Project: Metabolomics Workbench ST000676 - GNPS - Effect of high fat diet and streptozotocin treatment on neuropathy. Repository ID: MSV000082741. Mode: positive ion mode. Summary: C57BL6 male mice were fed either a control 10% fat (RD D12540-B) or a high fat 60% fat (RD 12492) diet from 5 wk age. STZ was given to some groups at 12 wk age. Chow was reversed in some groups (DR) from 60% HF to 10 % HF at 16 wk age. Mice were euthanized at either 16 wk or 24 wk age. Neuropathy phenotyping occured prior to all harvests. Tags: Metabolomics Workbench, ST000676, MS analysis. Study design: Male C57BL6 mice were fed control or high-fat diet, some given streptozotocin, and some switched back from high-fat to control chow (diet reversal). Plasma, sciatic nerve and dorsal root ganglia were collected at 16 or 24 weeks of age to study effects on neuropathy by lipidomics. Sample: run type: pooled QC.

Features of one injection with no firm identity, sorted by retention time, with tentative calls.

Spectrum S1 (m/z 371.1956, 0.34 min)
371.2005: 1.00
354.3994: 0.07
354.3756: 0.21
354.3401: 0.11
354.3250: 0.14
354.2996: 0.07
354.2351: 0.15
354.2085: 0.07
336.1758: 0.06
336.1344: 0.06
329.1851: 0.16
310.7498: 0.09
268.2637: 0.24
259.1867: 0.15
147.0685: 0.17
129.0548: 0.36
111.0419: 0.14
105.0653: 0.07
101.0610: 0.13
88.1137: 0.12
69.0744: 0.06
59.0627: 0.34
Losses from the precursor: C2H2O to 329.1851. Fragments with one fitting formula: 105.0653 C3H9N2O2+. No confident formula. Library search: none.

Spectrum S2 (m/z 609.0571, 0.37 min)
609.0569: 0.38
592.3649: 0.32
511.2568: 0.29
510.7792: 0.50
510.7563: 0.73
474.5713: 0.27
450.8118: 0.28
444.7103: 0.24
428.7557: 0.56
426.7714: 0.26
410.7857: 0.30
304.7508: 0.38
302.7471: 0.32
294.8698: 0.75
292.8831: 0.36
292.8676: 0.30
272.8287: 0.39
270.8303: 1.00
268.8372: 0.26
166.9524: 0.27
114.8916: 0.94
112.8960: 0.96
Likely inorganic or metal-containing ion. A better scan would help confirm this. (p = 0.78)

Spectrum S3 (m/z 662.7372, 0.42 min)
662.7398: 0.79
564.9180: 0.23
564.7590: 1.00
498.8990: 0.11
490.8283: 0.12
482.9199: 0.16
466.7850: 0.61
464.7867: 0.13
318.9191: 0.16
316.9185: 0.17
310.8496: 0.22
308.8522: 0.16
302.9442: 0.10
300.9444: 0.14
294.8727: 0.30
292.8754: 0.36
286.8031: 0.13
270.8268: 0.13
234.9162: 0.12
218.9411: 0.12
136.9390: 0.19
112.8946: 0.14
Likely inorganic or metal-containing ion. (p = 0.80)

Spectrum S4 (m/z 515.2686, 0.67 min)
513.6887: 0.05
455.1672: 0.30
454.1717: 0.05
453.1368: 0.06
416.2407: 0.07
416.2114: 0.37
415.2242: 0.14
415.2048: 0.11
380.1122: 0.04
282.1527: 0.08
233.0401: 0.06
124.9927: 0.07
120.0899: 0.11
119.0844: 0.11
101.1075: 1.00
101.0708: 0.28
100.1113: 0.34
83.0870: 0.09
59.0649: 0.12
Fragments with one fitting formula: 101.1075 C5H13N2+, 101.0708 C4H9N2O+, 100.1113 C6H14N+. No confident formula. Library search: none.

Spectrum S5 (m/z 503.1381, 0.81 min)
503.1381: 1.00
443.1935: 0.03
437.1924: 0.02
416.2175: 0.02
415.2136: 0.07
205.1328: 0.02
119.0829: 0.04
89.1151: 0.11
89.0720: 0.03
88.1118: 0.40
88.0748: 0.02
Fragments with one fitting formula: 89.0720 C3H9N2O+, 88.1118 C5H14N+, 88.0748 C4H10NO+. No confident formula. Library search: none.

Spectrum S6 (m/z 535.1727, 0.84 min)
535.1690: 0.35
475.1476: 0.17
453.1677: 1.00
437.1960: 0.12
Losses from the precursor: C2H4O2 to 475.1476, H3PO4 to 437.1960. No confident formula. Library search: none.

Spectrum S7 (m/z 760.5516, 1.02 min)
760.5565: 0.25 (precursor)
318.3023: 0.20 (C18H40NO3+)
304.3001: 1.00 (C21H38N+)
A weak lead: PS 35:0, C41H80NO10P, [M+H-H2O]+. (p = 0.53)

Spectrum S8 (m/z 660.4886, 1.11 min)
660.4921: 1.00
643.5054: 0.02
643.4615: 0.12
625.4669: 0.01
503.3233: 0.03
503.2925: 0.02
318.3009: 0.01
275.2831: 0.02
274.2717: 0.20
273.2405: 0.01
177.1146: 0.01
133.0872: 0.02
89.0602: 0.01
Losses from the precursor: NH3 to 643.4615. Fragments with one fitting formula: 89.0602 C4H9O2+. No confident formula. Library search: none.
